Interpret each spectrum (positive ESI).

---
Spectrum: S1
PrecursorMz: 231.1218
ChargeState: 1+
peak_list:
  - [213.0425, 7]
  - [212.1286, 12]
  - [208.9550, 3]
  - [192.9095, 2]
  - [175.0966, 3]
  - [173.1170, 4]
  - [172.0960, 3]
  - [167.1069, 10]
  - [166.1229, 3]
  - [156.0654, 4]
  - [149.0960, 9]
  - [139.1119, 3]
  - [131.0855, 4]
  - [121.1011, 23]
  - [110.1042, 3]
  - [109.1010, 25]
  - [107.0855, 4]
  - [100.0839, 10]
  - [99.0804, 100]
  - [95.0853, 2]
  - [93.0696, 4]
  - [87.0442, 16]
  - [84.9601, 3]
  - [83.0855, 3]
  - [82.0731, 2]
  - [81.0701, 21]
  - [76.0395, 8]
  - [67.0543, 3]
Ion C11H19O5+, likely [M+H]+ of C11H18O5; structure open. Eluted at 161 s.
Peak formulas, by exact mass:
167.1069 C10H15O2+
149.0960 C10H13O+
121.1011 C9H13+
109.1010 C8H13+
99.0804 C6H11O+
87.0442 C4H7O2+
81.0701 C6H9+

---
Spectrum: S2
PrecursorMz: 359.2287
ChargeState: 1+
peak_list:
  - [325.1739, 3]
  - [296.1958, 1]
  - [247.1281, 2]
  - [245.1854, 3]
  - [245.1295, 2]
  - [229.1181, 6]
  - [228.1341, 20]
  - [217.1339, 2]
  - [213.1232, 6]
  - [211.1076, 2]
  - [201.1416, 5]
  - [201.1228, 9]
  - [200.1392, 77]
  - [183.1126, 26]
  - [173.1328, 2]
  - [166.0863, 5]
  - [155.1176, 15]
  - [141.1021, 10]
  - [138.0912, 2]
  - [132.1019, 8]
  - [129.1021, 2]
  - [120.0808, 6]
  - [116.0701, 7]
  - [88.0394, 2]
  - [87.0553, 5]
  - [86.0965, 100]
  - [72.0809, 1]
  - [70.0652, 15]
[M+H]+ of C16H30N4O5; a weak lead is Asn-Leu-Ile, CCC(C)C(NC(=O)C(CC(C)C)NC(=O)C(N)CC(N)=O)C(=O)O or something close to it. Likely class: Polypeptides. Eluted at 162 s.
Peak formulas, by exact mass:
229.1181 C10H17N2O4+
228.1341 C10H18N3O3+
213.1232 C10H17N2O3+
201.1228 C9H17N2O3+
200.1392 C9H18N3O2+
183.1126 C9H15N2O2+
166.0863 C9H12NO2+
155.1176 C8H15N2O+
141.1021 C7H13N2O+
132.1019 C6H14NO2+
120.0808 C8H10N+
116.0701 C5H10NO2+
87.0553 C3H7N2O+
86.0965 C5H12N+
70.0652 C4H8N+

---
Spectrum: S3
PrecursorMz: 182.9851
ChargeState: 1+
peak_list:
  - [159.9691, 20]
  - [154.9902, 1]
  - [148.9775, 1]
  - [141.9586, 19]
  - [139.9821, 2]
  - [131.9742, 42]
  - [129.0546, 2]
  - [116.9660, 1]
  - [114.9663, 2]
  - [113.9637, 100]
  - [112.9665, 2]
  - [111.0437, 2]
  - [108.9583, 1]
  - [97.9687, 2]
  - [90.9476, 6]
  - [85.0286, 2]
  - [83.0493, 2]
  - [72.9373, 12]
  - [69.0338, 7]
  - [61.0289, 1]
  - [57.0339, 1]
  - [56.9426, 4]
Reads as inorganic or metal-containing ion. Eluted at 163 s.

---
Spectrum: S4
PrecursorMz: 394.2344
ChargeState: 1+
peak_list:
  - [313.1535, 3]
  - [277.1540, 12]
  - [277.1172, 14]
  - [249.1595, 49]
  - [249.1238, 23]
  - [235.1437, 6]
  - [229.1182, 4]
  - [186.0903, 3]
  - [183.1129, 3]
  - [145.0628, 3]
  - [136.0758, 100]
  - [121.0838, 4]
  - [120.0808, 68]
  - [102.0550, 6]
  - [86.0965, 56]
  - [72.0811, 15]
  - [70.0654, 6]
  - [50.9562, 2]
Ion C20H32N3O5+, likely [M+H]+ of C20H31N3O5; structure open. Eluted at 164 s.
Candidates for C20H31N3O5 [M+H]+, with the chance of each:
Tyr-Val-Leu, CC(C)CC(NC(=O)C(NC(=O)C(N)Cc1ccc(O)cc1)C(C)C)C(=O)O (7%)
Val-Tyr-Ile, CCC(C)C(NC(=O)C(Cc1ccc(O)cc1)NC(=O)C(N)C(C)C)C(=O)O (3%)
not listed (90%)
Peak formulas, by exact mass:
277.1540 C15H21N2O3+
277.1172 C14H17N2O4+
249.1595 C14H21N2O2+
249.1238 C13H17N2O3+
235.1437 C13H19N2O2+
229.1182 C10H17N2O4+
136.0758 C8H10NO+
120.0808 C8H10N+
102.0550 C4H8NO2+
86.0965 C5H12N+
72.0811 C4H10N+
70.0654 C4H8N+

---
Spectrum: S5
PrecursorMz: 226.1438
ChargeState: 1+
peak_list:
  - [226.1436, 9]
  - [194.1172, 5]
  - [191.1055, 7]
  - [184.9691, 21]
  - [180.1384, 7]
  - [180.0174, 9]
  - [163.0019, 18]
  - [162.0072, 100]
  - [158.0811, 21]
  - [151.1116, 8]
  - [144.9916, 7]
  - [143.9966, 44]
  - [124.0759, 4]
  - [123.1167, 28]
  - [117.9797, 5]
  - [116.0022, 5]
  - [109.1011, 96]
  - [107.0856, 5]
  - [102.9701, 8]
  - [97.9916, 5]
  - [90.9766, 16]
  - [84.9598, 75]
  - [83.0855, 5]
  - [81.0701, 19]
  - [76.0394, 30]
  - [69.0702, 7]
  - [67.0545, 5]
Composition C12H20NO3+; not identified further. This scan alone may not settle the call. Some main peaks are unassigned, so the spectrum may be mixed. Eluted at 164 s.

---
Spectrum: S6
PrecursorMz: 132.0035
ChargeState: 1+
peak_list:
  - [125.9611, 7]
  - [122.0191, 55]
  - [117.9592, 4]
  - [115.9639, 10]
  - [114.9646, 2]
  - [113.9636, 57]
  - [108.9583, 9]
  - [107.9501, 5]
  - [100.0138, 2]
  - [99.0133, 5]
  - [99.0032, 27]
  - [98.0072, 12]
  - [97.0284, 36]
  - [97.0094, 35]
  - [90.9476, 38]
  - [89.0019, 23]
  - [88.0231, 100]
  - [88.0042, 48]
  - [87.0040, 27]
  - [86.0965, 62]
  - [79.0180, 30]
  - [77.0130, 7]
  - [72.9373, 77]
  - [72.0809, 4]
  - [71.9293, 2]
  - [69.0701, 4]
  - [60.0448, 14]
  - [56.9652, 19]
No annotation. Eluted at 165 s.

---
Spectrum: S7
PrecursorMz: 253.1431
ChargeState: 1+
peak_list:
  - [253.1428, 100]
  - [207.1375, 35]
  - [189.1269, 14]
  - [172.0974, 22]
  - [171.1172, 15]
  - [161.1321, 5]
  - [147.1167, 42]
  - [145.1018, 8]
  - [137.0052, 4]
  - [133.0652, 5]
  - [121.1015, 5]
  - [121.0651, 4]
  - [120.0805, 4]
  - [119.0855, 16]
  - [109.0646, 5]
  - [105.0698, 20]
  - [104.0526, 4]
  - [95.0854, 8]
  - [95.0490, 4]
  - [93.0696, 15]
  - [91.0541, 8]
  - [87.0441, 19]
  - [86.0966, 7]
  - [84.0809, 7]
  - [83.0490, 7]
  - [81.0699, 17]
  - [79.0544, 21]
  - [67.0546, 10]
Precursor loses CH2O2 to 207.1375, CH2O2 + H2O to 189.1269, C5H8O4 to 121.1015. Small ions: 161.1321 C12H17+, 147.1167 C11H15+, 145.1018 C11H13+, 121.1015 C9H13+, 121.0651 C8H9O+, 120.0805 C8H10N+, 119.0855 C9H11+, 109.0646 C7H9O+, 105.0698 C8H9+, 95.0854 C7H11+, 95.0490 C6H7O+, 93.0696 C7H9+, 91.0541 C7H7+, 87.0441 C4H7O2+, 86.0966 C5H12N+, 84.0809 C5H10N+, 83.0490 C5H7O+, 81.0699 C6H9+, 79.0544 C6H7+, 67.0546 C5H7+. Commonly read as 91.0541 (benzyl or tropylium), 86.0966 (leucine or isoleucine immonium), 84.0809 (lysine or pipecolate immonium), though other structures fit. Eluted at 167 s.

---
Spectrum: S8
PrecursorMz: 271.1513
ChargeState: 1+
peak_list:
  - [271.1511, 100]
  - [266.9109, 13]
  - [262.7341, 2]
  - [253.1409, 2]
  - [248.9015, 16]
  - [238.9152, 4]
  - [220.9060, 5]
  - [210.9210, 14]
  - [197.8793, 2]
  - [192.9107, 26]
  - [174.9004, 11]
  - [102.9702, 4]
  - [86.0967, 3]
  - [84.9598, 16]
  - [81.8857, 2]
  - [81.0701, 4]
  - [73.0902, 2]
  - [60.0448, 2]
Reads as inorganic or metal-containing ion. Eluted at 168 s.

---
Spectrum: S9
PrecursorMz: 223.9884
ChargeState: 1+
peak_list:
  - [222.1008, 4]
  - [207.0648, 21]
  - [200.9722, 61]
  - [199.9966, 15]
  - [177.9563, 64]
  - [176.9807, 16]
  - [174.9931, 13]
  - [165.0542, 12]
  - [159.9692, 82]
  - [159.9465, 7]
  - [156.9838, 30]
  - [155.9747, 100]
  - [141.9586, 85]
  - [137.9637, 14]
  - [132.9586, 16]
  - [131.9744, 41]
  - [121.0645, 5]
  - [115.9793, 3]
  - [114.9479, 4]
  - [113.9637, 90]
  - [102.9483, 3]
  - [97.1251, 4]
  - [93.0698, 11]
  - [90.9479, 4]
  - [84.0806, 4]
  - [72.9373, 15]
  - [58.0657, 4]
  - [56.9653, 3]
Reads as inorganic or metal-containing ion. Eluted at 168 s.

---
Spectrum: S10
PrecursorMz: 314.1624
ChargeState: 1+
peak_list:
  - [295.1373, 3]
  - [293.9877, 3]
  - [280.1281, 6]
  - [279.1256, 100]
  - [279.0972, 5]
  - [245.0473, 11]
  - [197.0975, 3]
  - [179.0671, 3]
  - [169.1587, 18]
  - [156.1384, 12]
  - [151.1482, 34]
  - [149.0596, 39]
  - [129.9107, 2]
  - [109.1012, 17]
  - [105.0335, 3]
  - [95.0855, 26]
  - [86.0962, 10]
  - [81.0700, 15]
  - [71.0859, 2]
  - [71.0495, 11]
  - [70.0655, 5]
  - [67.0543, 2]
Precursor loses H2O + NH3 to 279.1256. Small ions: 169.1587 C11H21O+, 156.1384 C9H18NO+, 151.1482 C11H19+, 109.1012 C8H13+, 95.0855 C7H11+, 86.0962 C5H12N+, 81.0700 C6H9+, 71.0495 C4H7O+, 70.0655 C4H8N+. Eluted at 169 s.

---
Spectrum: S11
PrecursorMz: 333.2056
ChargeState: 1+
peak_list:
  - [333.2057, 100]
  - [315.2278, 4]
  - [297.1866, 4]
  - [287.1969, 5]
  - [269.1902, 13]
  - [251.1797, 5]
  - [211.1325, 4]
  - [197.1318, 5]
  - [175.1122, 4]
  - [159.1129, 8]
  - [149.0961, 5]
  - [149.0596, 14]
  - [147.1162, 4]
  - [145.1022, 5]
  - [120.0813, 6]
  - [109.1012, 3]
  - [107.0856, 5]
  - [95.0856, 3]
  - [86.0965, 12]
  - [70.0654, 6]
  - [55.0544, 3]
Precursor loses CH2O2 + H2O to 269.1902. Small ions: 159.1129 C7H15N2O2+, 149.0961 C10H13O+, 147.1162 C11H15+, 120.0813 C8H10N+, 109.1012 C8H13+, 107.0856 C8H11+, 95.0856 C7H11+, 86.0965 C5H12N+, 70.0654 C4H8N+, 55.0544 C4H7+. Commonly read as 120.0813 (phenylalanine immonium), 86.0965 (leucine or isoleucine immonium), 70.0654 (proline immonium), though other structures fit. Eluted at 169 s.

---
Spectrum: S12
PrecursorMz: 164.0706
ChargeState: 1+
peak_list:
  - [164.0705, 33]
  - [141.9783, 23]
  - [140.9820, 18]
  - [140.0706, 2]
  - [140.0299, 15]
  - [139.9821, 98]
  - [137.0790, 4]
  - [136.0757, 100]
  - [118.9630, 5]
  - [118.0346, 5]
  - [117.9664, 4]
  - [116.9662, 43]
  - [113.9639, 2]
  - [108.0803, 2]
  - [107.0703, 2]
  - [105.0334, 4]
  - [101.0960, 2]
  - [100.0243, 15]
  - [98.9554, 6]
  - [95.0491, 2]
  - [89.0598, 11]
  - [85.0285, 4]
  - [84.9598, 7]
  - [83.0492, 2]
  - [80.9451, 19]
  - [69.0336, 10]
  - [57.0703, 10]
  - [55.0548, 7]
Ion formula probably C9H10NO2+. Another ion of the same compound would help confirm this. Some main peaks are unassigned, so the spectrum may be mixed. Eluted at 170 s.

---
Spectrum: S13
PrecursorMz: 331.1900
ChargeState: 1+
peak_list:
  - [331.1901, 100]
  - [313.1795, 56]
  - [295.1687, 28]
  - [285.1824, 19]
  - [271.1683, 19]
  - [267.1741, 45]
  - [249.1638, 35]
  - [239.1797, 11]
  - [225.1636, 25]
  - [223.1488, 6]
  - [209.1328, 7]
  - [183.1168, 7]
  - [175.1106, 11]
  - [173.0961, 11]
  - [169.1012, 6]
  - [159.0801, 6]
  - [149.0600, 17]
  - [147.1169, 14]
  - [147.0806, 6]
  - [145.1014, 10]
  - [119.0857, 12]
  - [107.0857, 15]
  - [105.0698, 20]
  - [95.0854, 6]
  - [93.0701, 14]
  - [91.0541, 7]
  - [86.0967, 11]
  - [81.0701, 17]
Precursor loses H2O to 313.1795, 2 H2O to 295.1687, C2H4O2 to 271.1683, CH2O2 + H2O to 267.1741. Small ions: 169.1012 C13H13+, 147.1169 C11H15+, 145.1014 C11H13+, 119.0857 C9H11+, 107.0857 C8H11+, 105.0698 C8H9+, 95.0854 C7H11+, 93.0701 C7H9+, 91.0541 C7H7+, 86.0967 C5H12N+, 81.0701 C6H9+. Commonly read as 86.0967 (leucine or isoleucine immonium), though other structures fit. Eluted at 170 s.

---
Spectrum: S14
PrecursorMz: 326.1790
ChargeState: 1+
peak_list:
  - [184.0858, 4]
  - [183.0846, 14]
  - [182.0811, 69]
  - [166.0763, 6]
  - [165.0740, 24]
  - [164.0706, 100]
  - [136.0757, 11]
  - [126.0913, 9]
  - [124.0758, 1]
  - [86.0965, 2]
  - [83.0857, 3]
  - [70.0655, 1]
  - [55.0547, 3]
Ranked ion formulas (unconfirmed): C17H28NO3S+ 0.08. Small ions: 136.0757 C8H10NO+, 126.0913 C7H12NO+. Eluted at 170 s.

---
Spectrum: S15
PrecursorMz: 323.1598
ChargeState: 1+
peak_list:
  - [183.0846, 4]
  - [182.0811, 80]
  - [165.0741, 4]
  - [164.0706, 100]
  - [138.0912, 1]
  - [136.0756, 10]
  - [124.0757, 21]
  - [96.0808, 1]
Ion formula probably C16H23N2O5+. Eluted at 171 s.
Peak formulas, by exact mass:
182.0811 C9H12NO3+
164.0706 C9H10NO2+
136.0756 C8H10NO+
124.0757 C7H10NO+

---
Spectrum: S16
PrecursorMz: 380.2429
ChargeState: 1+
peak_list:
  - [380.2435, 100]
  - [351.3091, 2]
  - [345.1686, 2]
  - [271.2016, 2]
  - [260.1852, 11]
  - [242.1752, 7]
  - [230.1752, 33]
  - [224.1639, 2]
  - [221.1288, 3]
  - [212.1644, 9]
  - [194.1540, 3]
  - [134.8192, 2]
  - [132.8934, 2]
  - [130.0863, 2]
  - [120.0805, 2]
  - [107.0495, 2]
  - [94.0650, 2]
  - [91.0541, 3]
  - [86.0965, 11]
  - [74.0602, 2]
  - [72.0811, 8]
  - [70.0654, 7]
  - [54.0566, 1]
Ion C21H34NO5+, likely [M+H]+ of C21H33NO5; structure open. This scan alone may not settle the call. Eluted at 171 s.
Peak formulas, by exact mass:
380.2435 C21H34NO5+ (precursor)
260.1852 C13H26NO4+
242.1752 C13H24NO3+
230.1752 C12H24NO3+
224.1639 C13H22NO2+
212.1644 C12H22NO2+
194.1540 C12H20NO+
130.0863 C6H12NO2+
120.0805 C8H10N+
107.0495 C7H7O+
94.0650 C6H8N+
91.0541 C7H7+
86.0965 C5H12N+
74.0602 C3H8NO+
72.0811 C4H10N+
70.0654 C4H8N+

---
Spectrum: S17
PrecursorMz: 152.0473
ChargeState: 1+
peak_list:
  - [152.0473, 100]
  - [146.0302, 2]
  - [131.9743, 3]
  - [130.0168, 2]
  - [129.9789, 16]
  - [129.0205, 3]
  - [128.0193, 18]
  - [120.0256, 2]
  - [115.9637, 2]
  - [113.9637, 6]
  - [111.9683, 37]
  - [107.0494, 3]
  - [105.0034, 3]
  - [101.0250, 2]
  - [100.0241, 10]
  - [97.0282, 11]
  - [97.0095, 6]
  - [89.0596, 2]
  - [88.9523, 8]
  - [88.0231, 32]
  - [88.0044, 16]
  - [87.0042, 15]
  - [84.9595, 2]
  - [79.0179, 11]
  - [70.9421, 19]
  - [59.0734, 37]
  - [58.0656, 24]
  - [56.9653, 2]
Ion formula probably C6H11KNO+. Another ion of the same compound would help confirm this. Eluted at 172 s.

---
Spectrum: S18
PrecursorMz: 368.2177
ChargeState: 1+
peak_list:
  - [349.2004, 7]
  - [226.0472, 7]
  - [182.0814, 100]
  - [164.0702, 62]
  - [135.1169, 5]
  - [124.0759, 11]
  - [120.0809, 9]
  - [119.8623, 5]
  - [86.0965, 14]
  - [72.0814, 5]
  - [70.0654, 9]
Ion formula probably C18H30N3O5+. Another ion of the same compound would help confirm this. Eluted at 172 s.
Peak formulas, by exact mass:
182.0814 C9H12NO3+
164.0702 C9H10NO2+
135.1169 C10H15+
124.0759 C7H10NO+
120.0809 C8H10N+
86.0965 C5H12N+
72.0814 C4H10N+
70.0654 C4H8N+

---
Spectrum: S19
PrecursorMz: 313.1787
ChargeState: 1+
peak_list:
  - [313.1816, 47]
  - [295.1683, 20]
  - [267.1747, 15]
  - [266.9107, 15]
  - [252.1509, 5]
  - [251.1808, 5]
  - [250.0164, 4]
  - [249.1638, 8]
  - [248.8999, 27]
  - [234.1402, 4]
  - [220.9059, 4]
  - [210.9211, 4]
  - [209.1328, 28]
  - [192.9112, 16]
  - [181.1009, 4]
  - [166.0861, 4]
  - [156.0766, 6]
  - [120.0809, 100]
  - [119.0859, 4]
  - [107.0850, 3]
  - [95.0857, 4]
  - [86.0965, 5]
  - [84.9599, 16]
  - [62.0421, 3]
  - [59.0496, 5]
Precursor loses H2O to 295.1683. Small ions: 120.0809 C8H10N+, 86.0965 C5H12N+, 59.0496 C3H7O+. Commonly read as 120.0809 (phenylalanine immonium), though other structures fit. Eluted at 174 s.

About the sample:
Species: Mus musculus
MS platform: Q Exactive
Preparation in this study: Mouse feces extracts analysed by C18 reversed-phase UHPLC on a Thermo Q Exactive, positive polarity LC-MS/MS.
Medium: high-fat diet
Genotype: Fpr1 knockout
Material: feces
Title: SEED - Fpr1
Accession: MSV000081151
